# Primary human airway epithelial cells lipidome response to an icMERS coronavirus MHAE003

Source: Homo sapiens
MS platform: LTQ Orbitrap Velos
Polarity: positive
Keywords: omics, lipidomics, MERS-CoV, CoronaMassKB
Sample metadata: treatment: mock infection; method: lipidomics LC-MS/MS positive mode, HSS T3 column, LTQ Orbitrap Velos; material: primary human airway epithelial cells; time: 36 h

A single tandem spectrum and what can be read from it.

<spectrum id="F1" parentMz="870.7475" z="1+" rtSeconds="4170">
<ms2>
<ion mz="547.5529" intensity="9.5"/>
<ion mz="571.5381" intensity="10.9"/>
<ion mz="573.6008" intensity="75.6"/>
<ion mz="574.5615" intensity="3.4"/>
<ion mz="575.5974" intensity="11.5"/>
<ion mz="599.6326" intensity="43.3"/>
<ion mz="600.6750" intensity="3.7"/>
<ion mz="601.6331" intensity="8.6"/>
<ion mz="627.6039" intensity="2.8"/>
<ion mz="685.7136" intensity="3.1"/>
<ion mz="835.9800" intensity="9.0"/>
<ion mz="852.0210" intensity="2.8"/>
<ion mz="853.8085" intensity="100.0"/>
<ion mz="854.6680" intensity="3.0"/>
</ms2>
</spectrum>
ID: Ion formula probably C55H100NO6+. A better scan would help confirm this.
